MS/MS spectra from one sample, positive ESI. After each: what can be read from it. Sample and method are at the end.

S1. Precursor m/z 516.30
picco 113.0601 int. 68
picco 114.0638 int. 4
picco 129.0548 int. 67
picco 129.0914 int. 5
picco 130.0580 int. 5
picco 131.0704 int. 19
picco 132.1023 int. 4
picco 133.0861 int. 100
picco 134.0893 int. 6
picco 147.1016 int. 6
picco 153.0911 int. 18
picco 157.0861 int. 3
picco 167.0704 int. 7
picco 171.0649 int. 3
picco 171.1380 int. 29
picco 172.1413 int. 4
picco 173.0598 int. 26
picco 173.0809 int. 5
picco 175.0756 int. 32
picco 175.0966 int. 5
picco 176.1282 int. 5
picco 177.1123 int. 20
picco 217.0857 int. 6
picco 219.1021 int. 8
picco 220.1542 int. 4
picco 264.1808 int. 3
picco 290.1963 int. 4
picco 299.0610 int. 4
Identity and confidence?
Low-mass fragments fit 129.0548 C6H9O3+, 113.0601 C6H9O2+. It comes off at 5.1 min.

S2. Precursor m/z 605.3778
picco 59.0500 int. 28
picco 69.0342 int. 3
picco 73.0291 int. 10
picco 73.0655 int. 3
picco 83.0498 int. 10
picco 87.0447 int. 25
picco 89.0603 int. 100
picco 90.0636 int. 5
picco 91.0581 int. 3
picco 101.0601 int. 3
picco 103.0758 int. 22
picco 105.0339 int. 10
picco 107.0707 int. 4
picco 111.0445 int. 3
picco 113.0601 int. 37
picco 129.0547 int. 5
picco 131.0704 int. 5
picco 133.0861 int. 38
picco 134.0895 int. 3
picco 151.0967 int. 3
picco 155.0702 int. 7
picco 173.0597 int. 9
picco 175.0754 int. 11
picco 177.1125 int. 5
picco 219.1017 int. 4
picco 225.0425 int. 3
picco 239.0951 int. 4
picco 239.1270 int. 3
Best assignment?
Low-mass fragments fit 113.0601 C6H9O2+, 103.0758 C5H11O2+, 89.0603 C4H9O2+, 87.0447 C4H7O2+, 83.0498 C5H7O+, 73.0291 C3H5O2+, 59.0500 C3H7O+. It comes off at 5.1 min.

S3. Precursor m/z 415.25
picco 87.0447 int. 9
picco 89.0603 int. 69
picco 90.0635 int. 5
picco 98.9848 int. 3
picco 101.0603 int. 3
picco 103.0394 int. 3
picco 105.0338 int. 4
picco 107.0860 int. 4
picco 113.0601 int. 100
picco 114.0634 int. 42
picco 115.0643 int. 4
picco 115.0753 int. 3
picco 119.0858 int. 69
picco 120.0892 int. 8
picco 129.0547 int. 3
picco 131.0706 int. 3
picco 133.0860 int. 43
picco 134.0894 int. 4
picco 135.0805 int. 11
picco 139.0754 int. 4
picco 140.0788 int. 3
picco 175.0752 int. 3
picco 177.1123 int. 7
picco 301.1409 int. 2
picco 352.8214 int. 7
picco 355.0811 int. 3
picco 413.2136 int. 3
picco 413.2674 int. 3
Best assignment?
Low-mass fragments fit 119.0858 C9H11+, 113.0601 C6H9O2+, 89.0603 C4H9O2+, 87.0447 C4H7O2+. It comes off at 5.1 min.

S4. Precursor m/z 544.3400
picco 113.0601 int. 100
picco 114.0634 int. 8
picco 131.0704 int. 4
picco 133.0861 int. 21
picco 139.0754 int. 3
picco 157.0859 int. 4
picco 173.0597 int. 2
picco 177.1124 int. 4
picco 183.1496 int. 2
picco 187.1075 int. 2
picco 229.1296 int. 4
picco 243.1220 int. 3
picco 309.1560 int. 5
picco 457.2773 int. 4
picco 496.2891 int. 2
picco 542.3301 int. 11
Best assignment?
Low-mass fragments fit 113.0601 C6H9O2+. It comes off at 5.1 min.

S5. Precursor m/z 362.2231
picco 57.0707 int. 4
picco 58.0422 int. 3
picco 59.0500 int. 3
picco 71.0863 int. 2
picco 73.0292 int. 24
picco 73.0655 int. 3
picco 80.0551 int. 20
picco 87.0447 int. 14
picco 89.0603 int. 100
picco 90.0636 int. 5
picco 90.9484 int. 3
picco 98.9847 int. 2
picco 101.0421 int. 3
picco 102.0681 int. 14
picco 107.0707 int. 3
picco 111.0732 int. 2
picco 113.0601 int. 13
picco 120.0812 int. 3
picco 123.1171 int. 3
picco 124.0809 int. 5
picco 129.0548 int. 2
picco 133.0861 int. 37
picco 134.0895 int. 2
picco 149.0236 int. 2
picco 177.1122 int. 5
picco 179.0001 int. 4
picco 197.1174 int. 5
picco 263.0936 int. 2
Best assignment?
Low-mass fragments fit 113.0601 C6H9O2+, 89.0603 C4H9O2+, 87.0447 C4H7O2+, 73.0292 C3H5O2+. It comes off at 5.2 min.

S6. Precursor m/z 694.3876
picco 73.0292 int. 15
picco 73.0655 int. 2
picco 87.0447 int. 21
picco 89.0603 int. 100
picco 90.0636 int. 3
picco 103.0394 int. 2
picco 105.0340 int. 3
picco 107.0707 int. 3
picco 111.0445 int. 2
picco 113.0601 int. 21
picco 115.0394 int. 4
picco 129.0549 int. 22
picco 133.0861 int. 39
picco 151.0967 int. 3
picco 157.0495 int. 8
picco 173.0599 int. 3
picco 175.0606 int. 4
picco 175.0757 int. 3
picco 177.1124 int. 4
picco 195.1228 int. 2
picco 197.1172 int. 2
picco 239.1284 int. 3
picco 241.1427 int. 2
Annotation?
Low-mass fragments fit 129.0549 C6H9O3+, 113.0601 C6H9O2+, 89.0603 C4H9O2+, 87.0447 C4H7O2+, 73.0292 C3H5O2+. It comes off at 5.2 min.

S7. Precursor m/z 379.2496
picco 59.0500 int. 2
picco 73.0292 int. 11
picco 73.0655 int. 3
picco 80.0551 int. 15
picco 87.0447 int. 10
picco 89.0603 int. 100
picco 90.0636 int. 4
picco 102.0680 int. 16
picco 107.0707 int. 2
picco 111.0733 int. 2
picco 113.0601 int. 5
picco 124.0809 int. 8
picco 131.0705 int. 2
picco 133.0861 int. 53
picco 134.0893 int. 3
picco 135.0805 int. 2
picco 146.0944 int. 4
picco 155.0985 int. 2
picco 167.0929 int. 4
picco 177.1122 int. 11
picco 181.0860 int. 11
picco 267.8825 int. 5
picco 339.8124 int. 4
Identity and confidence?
Low-mass fragments fit 89.0603 C4H9O2+, 87.0447 C4H7O2+, 73.0292 C3H5O2+. It comes off at 5.2 min.

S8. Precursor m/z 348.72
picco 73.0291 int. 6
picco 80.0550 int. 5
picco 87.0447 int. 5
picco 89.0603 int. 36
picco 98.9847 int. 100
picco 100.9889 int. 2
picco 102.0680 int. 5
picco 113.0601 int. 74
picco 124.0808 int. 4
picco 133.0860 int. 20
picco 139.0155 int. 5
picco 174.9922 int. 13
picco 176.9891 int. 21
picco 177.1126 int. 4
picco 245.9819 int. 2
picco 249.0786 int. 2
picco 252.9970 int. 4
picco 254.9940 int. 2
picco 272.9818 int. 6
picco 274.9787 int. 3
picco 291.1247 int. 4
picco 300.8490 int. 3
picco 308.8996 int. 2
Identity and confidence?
Low-mass fragments fit 113.0601 C6H9O2+, 89.0603 C4H9O2+, 87.0447 C4H7O2+, 73.0291 C3H5O2+. It comes off at 5.2 min.

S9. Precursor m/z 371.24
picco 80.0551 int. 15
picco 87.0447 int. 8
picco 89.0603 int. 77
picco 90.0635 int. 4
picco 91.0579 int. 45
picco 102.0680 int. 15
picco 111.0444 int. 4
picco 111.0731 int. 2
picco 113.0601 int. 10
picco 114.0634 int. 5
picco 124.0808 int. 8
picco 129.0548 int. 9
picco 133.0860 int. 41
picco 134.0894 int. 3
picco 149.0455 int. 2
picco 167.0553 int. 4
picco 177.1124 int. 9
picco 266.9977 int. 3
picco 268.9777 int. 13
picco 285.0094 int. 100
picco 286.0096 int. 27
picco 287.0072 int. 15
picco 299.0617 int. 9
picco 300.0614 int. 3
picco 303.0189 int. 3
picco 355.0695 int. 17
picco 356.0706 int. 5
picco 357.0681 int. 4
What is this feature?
Low-mass fragments fit 129.0548 C6H9O3+, 113.0601 C6H9O2+, 89.0603 C4H9O2+, 87.0447 C4H7O2+. It comes off at 5.2 min.

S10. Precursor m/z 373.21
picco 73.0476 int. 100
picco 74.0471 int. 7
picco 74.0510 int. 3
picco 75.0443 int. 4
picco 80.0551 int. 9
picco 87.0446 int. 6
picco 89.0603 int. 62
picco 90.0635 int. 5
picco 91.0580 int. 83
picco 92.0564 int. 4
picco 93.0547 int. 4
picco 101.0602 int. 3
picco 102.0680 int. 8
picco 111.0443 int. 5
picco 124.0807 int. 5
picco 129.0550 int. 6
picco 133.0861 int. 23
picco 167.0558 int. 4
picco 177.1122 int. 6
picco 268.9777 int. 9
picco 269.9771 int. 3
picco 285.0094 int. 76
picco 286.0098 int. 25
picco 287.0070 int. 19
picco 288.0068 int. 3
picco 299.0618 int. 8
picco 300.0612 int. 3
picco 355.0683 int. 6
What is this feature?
Low-mass fragments fit 129.0550 C6H9O3+, 89.0603 C4H9O2+, 87.0446 C4H7O2+. It comes off at 5.2 min.

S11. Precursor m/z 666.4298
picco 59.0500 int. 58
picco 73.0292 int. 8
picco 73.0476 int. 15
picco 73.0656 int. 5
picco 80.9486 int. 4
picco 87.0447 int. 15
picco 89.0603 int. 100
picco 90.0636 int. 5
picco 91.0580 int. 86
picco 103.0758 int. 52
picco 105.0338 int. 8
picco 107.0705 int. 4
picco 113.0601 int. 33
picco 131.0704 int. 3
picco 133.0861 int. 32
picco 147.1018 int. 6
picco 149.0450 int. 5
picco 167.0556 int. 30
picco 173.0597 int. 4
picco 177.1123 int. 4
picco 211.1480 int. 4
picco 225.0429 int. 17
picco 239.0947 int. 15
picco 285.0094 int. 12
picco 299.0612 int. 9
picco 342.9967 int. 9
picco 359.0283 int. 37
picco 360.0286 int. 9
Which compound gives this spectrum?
Low-mass fragments fit 149.0450 C5H9O5+, 147.1018 C7H15O3+, 113.0601 C6H9O2+, 103.0758 C5H11O2+, 89.0603 C4H9O2+, 87.0447 C4H7O2+, 73.0292 C3H5O2+, 59.0500 C3H7O+. It comes off at 5.2 min.

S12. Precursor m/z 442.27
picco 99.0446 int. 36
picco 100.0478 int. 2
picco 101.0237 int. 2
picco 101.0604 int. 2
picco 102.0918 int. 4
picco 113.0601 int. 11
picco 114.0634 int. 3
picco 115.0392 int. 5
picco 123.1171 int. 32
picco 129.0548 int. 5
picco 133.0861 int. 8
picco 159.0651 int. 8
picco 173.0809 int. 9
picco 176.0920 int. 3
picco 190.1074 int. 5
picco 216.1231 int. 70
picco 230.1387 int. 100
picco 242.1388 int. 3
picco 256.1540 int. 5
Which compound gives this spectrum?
Low-mass fragments fit 123.1171 C9H15+, 113.0601 C6H9O2+, 99.0446 C5H7O2+. It comes off at 5.2 min.

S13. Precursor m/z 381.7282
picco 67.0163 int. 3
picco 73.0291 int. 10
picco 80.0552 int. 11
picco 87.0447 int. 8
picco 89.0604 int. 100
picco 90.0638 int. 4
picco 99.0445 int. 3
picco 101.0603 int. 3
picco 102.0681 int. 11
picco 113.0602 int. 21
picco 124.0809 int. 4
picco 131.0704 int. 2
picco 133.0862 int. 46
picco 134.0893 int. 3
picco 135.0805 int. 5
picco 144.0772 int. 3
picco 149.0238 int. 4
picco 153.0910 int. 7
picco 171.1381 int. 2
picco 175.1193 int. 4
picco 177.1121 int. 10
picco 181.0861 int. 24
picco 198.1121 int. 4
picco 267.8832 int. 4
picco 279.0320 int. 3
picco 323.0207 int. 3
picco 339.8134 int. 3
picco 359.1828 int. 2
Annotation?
Low-mass fragments fit 113.0602 C6H9O2+, 89.0604 C4H9O2+, 87.0447 C4H7O2+, 73.0291 C3H5O2+. It comes off at 5.2 min.

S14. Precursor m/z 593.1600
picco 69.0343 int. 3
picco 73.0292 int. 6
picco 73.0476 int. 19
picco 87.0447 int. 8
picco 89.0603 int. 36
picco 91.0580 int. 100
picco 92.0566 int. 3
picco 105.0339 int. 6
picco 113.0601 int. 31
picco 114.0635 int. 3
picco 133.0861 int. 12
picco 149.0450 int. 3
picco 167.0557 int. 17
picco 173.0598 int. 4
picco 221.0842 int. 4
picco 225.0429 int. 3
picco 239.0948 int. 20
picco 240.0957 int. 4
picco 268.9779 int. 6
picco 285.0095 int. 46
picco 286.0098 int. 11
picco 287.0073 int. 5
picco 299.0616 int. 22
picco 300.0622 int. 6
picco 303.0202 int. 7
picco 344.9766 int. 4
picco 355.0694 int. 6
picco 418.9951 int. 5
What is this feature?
Low-mass fragments fit 113.0601 C6H9O2+, 89.0603 C4H9O2+, 87.0447 C4H7O2+, 73.0292 C3H5O2+. It comes off at 5.2 min.

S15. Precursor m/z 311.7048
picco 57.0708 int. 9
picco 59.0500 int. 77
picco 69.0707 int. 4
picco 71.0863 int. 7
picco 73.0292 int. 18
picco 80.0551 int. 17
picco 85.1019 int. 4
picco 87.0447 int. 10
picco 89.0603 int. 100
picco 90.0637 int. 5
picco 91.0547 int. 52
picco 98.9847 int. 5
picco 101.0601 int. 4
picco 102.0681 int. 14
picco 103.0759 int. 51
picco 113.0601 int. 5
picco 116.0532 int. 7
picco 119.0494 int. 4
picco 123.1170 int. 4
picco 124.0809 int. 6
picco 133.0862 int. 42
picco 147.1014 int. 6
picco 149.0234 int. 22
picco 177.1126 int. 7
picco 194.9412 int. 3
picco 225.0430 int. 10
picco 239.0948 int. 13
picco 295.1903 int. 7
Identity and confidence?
Low-mass fragments fit 103.0759 C5H11O2+, 91.0547 C7H7+, 89.0603 C4H9O2+, 87.0447 C4H7O2+, 73.0292 C3H5O2+, 71.0863 C5H11+, 59.0500 C3H7O+. It comes off at 5.2 min.

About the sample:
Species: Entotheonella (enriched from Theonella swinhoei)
Acquired on: Q Exactive
Study design: Extracts of the marine sponge Theonella swinhoei (yellow chemotype) were compared with extracts of Entotheonella-enriched cell fractions obtained by differential centrifugation. The aim was to show which sponge natural products are associated with the Entotheonella symbiont.
Dataset: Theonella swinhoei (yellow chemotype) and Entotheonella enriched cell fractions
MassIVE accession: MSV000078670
